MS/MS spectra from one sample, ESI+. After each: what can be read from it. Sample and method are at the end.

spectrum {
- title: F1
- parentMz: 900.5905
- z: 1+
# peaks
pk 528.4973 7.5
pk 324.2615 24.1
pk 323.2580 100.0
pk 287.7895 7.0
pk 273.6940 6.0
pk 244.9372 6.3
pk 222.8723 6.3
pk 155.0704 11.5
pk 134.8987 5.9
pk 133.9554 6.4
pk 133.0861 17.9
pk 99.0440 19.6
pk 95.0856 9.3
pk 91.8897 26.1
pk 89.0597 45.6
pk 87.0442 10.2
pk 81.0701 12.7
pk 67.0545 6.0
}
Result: Small ions: 133.0861 C6H13O3+, 99.0440 C5H7O2+, 89.0597 C4H9O2+. Commonly read as 133.0861 (polyethylene glycol unit), 89.0597 (polyethylene glycol unit), though other structures fit. RT = 270 s

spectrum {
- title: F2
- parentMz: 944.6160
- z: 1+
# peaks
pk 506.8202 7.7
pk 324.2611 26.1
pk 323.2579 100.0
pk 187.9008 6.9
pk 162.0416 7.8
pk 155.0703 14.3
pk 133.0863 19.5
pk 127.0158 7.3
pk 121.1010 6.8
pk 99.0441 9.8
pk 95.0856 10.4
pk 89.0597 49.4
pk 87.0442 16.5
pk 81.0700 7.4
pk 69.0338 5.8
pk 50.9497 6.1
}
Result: Small ions: 133.0863 C6H13O3+, 89.0597 C4H9O2+, 87.0442 C4H7O2+. Commonly read as 133.0863 (polyethylene glycol unit), 89.0597 (polyethylene glycol unit), though other structures fit. RT = 270 s

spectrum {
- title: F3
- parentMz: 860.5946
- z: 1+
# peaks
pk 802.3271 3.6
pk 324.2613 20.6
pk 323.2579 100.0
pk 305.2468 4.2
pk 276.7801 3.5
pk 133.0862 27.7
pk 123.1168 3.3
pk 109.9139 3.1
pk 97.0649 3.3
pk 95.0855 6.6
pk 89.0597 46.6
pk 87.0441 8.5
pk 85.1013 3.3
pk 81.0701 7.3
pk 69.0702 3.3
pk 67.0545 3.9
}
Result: Tentative composition C42H86NO16+. This spectrum alone may not be enough to confirm it. RT = 273 s

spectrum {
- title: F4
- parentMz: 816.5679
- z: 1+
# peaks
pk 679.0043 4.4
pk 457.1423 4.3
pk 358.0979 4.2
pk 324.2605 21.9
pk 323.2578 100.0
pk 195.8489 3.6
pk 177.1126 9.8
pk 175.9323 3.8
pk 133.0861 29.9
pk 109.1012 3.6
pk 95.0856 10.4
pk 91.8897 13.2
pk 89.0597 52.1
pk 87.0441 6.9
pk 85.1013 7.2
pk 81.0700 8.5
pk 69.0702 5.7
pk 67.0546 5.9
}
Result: Small ions: 133.0861 C6H13O3+, 95.0856 C7H11+, 89.0597 C4H9O2+. Commonly read as 133.0861 (polyethylene glycol unit), 89.0597 (polyethylene glycol unit), though other structures fit. RT = 273 s

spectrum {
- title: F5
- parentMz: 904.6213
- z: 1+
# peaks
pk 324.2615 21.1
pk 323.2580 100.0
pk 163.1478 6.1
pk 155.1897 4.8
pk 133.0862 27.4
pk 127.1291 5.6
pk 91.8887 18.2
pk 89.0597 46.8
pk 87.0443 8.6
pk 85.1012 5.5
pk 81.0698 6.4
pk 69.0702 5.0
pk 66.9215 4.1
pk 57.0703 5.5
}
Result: Small ions: 133.0862 C6H13O3+, 89.0597 C4H9O2+, 87.0443 C4H7O2+. Commonly read as 133.0862 (polyethylene glycol unit), 89.0597 (polyethylene glycol unit), though other structures fit. RT = 274 s

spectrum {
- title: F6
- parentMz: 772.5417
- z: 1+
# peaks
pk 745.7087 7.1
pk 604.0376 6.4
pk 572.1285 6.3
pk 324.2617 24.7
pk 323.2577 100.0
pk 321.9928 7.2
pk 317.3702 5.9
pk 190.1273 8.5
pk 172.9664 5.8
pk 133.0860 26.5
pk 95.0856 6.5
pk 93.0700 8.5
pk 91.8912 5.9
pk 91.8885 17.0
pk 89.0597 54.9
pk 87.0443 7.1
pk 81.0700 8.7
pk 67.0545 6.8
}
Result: Tentative composition C38H78NO14+. This spectrum alone may not be enough to confirm it. RT = 274 s

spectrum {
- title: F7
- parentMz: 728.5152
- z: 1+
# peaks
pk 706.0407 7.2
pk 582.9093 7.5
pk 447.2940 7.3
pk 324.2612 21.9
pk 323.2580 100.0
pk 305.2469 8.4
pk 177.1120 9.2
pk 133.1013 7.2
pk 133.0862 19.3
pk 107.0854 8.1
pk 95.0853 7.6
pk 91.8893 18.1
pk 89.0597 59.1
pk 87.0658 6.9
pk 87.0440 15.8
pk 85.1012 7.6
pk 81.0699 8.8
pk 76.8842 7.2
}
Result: Tentative composition C36H74NO13+. RT = 274 s

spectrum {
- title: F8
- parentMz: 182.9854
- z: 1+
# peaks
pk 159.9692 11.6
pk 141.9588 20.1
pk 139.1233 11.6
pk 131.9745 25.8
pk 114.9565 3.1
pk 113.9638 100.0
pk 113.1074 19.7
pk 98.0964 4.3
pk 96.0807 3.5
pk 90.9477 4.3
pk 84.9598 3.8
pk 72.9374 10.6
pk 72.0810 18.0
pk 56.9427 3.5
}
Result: Reads as inorganic or metal-containing ion. RT = 276 s

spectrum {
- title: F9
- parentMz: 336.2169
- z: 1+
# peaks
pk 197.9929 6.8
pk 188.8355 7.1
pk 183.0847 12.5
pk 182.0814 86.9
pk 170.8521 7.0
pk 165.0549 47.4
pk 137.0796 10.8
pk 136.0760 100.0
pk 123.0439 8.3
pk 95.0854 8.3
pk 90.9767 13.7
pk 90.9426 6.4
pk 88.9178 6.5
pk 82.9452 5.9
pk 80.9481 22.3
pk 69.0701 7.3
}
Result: Likely C10:0 N-Acyl Tyrosine, CCCCCCCCCC(=O)NC(Cc1ccc(O)cc1)C(=O)O (C19H29NO4, [M+H]+). Class: Carboxylic acids and derivatives. RT = 277 s.
Possible structures for C19H29NO4 [M+H]+ (probability): C10:0 N-Acyl Tyrosine, CCCCCCCCCC(=O)NC(Cc1ccc(O)cc1)C(=O)O (0.74); something else (0.26)

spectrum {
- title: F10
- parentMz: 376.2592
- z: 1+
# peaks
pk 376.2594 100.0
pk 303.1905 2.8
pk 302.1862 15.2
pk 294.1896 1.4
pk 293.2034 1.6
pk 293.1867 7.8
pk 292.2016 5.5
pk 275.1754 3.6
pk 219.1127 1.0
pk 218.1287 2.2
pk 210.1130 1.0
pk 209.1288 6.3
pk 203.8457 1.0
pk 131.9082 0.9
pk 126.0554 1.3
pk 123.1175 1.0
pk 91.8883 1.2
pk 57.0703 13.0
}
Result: Likely CC(C)(C)C(=O)Nc1cc(NC(=O)C(C)(C)C)cc(NC(=O)C(C)(C)C)c1 (C21H33N3O3, [M+H]+). RT = 278 s.
Possible structures for C21H33N3O3 [M+H]+ (probability): CC(C)(C)C(=O)Nc1cc(NC(=O)C(C)(C)C)cc(NC(=O)C(C)(C)C)c1 (0.74); something else (0.26)

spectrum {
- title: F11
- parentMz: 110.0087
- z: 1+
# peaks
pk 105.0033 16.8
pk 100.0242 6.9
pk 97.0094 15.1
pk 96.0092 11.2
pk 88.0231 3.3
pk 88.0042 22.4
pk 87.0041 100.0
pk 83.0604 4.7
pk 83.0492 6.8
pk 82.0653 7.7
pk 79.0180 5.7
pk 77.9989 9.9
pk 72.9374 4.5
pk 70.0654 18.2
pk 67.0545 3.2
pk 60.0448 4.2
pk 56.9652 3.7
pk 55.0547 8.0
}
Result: Reads as magnesium adduct ion (MgC3H4NO2+). RT = 279 s

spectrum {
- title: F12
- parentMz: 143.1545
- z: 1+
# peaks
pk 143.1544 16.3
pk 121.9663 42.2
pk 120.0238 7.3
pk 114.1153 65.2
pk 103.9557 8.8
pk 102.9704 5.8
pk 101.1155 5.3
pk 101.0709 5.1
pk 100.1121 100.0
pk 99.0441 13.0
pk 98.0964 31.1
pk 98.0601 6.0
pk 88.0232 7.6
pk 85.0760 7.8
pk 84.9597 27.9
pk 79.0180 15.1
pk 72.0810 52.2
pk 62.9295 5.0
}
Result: Tentative composition C8H19N2+. RT = 280 s

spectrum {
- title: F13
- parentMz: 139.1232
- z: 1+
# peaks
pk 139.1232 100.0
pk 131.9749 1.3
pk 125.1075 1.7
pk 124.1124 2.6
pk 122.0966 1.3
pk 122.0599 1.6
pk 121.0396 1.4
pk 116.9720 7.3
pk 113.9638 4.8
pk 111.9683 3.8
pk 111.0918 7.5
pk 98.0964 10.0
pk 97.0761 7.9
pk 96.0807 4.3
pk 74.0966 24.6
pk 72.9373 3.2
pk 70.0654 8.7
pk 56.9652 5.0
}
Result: Tentative composition C8H15N2+. A better scan would help confirm this. RT = 280 s

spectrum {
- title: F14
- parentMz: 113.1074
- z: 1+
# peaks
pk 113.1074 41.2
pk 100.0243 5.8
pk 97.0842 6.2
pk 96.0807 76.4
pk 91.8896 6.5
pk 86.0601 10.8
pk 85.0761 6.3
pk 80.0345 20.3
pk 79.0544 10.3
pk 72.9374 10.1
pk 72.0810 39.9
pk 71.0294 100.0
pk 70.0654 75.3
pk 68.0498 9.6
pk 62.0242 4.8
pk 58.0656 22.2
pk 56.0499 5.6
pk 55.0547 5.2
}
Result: The ion is C6H13N2+. RT = 281 s

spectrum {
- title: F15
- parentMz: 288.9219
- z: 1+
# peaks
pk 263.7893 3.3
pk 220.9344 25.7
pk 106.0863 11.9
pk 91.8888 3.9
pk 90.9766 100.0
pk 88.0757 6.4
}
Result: Reads as inorganic or metal-containing ion. RT = 285 s

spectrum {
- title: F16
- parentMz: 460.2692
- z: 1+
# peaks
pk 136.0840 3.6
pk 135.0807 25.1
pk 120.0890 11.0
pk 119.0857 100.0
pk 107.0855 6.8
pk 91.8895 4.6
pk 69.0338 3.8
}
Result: Tentative composition C26H38NO6+. A better scan would help confirm this. RT = 285 s

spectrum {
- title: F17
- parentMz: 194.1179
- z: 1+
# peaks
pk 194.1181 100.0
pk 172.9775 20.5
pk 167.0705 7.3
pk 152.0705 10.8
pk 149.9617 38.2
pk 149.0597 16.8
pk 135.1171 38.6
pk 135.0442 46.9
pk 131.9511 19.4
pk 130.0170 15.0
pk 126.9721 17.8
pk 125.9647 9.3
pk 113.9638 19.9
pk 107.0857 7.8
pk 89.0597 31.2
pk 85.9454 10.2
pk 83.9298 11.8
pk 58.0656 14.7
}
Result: The ion is C11H16NO2+. A better scan would help confirm this. RT = 289 s

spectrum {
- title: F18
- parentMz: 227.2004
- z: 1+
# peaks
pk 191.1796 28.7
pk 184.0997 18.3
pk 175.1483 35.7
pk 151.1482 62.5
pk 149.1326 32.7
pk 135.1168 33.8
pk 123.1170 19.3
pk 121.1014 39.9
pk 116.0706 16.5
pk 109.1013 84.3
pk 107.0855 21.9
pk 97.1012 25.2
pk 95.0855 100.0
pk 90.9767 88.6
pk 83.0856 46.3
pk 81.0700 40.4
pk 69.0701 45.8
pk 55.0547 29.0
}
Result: Precursor loses 2 H2O to 191.1796. Small ions: 151.1482 C11H19+, 109.1013 C8H13+, 95.0855 C7H11+. RT = 290 s

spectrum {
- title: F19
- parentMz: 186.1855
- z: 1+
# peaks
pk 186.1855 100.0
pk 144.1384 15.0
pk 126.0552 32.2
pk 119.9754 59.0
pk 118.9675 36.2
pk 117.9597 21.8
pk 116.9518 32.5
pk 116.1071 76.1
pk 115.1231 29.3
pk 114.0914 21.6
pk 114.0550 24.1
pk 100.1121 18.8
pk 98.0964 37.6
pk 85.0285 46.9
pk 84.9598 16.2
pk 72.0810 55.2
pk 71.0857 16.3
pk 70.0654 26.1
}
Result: Ion C11H24NO+, likely [M+H]+ of C11H23NO; structure open. RT = 290 s

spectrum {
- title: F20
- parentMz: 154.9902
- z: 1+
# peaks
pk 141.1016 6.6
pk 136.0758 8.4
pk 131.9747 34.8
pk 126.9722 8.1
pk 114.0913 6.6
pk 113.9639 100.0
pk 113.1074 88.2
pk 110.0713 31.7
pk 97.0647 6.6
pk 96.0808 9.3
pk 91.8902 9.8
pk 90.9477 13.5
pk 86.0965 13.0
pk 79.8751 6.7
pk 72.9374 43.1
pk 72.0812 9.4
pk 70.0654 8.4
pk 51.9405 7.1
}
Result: Reads as inorganic or metal-containing ion. RT = 291 s

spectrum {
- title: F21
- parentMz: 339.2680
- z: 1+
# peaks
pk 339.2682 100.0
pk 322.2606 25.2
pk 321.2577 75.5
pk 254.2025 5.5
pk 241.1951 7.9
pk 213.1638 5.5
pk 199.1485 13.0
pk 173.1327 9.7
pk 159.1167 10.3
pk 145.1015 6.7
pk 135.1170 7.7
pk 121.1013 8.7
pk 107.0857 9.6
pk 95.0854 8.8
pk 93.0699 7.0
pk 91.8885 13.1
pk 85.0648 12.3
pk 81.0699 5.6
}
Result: Tentative composition C24H35O+. RT = 292 s

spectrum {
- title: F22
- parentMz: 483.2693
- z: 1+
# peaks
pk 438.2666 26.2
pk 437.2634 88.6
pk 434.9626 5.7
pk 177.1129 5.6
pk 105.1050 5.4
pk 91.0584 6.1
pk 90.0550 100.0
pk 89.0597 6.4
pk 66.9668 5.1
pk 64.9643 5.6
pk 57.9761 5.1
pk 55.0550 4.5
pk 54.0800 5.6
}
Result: Candidate ion formulas, none certain: C24H39N2O8+ (score 0.81, explains 51%). The first would be C24H38N2O8 as [M+H]+. Precursor loses CH2O2 to 437.2634. Small ions: 90.0550 C3H8NO2+, 89.0597 C4H9O2+. RT = 295 s

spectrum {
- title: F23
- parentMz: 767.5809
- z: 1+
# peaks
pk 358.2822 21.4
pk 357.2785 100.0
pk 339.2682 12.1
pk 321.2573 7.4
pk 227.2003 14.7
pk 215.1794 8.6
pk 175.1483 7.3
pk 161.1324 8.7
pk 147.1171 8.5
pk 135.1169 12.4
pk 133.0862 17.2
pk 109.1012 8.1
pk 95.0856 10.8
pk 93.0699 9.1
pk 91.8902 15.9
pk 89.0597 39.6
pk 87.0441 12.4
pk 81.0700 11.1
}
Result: Tentative composition C48H79O7+. RT = 297 s

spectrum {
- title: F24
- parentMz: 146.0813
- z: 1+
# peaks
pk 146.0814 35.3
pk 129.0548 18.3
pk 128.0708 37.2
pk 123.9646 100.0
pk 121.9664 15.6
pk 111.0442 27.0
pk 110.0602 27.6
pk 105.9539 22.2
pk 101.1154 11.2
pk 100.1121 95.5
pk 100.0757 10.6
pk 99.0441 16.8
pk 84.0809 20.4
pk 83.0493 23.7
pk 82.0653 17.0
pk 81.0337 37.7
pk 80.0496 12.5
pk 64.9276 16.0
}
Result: Tentative composition C6H12NO3+. RT = 298 s

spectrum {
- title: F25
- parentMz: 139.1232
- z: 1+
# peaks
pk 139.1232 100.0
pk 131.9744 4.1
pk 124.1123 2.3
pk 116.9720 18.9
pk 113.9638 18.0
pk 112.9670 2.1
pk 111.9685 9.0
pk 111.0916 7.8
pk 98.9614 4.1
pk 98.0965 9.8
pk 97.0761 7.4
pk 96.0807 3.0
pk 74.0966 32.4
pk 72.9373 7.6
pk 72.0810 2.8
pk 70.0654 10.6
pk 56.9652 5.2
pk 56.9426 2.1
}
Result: Tentative composition C8H15N2+. A better scan would help confirm this. RT = 301 s

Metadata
Organism or sample type: Lactobacillus gasseri
Mass spectrometer: Q Exactive
Preparation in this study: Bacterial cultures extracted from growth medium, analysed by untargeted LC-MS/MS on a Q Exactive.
Strain: G000014425 | Lactobacillus gasseri ATCC 33323 = JCM 1131
Treatment: bile acids added
Material: bacterial culture
Time: 72 h
Data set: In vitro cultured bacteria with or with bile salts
Keywords: Bile acids, Mono-culture
